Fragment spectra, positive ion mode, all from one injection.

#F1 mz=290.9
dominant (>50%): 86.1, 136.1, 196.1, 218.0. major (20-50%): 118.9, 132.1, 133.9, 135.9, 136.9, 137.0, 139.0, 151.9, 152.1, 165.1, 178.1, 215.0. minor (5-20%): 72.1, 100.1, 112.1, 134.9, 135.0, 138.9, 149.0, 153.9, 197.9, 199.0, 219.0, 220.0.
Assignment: Reads as inorganic or metal-containing ion. A better scan would help confirm this. Observed at 547 s.

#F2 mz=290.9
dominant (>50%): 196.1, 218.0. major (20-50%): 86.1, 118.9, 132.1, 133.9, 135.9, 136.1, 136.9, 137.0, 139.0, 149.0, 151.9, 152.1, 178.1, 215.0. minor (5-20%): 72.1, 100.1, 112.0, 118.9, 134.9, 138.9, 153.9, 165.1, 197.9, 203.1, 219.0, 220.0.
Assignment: Reads as inorganic or metal-containing ion. A better scan would help confirm this. Observed at 548 s.

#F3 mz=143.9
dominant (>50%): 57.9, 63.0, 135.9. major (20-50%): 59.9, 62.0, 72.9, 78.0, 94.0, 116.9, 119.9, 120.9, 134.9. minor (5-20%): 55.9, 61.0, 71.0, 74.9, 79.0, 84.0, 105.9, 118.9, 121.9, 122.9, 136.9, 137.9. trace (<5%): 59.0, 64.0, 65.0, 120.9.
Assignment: Reads as inorganic or metal-containing ion. Observed at 547 s.

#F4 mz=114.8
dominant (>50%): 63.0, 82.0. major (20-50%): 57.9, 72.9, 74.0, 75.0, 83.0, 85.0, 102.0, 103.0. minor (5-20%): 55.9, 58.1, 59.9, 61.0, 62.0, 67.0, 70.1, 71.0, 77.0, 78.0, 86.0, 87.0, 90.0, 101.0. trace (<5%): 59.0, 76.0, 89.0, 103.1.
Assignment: Reads as inorganic or metal-containing ion. A better scan would help confirm this. Observed at 546 s.

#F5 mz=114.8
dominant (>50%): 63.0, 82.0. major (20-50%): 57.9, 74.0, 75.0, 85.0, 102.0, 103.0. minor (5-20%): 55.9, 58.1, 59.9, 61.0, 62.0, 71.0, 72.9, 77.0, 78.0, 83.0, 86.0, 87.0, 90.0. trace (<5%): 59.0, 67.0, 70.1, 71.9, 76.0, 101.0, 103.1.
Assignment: Reads as inorganic or metal-containing ion. A better scan would help confirm this. Observed at 547 s.

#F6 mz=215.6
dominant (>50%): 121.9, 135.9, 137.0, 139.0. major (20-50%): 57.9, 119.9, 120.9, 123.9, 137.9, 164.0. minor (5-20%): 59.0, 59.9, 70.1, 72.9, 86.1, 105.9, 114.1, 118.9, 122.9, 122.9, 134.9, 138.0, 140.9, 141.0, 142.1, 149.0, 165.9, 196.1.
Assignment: Reads as inorganic or metal-containing ion. Observed at 546 s.

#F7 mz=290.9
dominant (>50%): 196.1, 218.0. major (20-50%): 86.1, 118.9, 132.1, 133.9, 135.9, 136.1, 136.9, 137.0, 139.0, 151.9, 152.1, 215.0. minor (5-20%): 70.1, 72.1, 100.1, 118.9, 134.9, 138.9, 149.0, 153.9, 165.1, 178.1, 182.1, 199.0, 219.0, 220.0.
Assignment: Reads as inorganic or metal-containing ion. A better scan would help confirm this. Observed at 546 s.

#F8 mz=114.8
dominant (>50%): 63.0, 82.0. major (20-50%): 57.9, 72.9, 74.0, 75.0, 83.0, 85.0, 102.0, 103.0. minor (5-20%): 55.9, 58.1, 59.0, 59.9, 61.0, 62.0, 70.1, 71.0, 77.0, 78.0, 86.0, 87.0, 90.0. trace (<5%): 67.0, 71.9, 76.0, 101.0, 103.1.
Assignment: Reads as inorganic or metal-containing ion. A better scan would help confirm this. Observed at 549 s.

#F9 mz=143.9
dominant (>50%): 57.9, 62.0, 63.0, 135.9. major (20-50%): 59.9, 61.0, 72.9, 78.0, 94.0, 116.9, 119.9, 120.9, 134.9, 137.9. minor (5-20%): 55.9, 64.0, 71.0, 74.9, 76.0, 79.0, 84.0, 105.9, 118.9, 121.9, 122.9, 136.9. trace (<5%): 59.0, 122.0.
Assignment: Reads as inorganic or metal-containing ion. Observed at 549 s.

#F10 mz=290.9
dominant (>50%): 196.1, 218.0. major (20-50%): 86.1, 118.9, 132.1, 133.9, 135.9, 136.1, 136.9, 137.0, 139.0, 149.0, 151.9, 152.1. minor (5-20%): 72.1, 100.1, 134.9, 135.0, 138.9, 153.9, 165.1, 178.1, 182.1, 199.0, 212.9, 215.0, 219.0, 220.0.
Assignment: Reads as inorganic or metal-containing ion. A better scan would help confirm this. Observed at 544 s.

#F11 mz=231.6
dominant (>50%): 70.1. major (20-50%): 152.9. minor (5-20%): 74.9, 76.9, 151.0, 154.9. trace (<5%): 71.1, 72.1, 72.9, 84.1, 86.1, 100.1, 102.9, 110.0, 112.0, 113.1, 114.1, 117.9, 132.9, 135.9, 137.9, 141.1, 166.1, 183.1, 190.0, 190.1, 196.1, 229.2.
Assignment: Reads as inorganic or metal-containing ion. A better scan would help confirm this. Observed at 545 s.

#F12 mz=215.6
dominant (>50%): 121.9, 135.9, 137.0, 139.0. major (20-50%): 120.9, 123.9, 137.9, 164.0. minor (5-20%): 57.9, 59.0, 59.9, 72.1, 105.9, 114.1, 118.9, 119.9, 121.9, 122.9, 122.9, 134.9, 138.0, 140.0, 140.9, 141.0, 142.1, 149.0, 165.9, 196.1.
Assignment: Reads as inorganic or metal-containing ion. Observed at 548 s.

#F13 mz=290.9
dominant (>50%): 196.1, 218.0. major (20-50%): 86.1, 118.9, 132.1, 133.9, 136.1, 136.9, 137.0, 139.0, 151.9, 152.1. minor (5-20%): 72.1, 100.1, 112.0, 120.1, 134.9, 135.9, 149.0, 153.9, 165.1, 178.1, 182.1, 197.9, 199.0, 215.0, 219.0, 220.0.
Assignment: Reads as inorganic or metal-containing ion. A better scan would help confirm this. Observed at 549 s.

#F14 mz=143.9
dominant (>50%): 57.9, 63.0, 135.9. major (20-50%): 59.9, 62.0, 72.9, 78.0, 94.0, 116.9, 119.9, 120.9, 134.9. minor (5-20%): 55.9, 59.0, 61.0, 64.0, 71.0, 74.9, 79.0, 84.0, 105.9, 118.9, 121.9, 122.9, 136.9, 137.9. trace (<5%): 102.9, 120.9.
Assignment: Reads as inorganic or metal-containing ion. Observed at 546 s.

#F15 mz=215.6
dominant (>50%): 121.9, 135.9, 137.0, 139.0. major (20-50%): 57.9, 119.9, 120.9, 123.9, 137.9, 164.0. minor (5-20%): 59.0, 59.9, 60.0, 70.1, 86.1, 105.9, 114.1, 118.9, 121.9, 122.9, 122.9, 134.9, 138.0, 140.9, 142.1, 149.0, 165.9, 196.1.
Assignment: Reads as inorganic or metal-containing ion. Observed at 545 s.

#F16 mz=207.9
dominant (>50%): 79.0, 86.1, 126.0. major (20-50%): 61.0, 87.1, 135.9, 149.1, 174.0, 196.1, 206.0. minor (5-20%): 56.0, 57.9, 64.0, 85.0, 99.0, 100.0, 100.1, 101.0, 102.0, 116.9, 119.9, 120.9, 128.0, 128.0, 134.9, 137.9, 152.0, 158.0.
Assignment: Reads as inorganic or metal-containing ion. A better scan would help confirm this. Observed at 545 s.

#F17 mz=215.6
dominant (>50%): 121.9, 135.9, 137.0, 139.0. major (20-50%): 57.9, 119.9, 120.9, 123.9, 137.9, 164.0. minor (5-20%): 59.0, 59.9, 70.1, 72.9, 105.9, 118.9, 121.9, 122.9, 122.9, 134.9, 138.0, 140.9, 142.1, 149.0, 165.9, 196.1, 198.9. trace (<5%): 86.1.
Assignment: Reads as inorganic or metal-containing ion. Observed at 549 s.

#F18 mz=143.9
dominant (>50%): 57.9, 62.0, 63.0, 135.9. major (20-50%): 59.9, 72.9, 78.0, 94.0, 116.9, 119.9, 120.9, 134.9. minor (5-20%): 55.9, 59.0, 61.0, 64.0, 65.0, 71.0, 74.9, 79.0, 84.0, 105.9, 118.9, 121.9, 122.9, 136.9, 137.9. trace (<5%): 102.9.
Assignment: Reads as inorganic or metal-containing ion. Observed at 545 s.

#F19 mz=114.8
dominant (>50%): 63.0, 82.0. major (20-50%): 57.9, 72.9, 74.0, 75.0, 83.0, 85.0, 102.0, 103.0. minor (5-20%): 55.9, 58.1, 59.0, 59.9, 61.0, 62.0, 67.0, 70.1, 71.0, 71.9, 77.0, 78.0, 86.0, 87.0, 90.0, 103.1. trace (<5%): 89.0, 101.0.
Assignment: Reads as inorganic or metal-containing ion. A better scan would help confirm this. Observed at 545 s.

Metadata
Organism: Brachypodium distachyon
Acquired on: TripleTOF 6600
Preparation in this study: Root exudates analysed by LC-MS/MS SWATH acquisition on a TripleTOF 6600.
Sample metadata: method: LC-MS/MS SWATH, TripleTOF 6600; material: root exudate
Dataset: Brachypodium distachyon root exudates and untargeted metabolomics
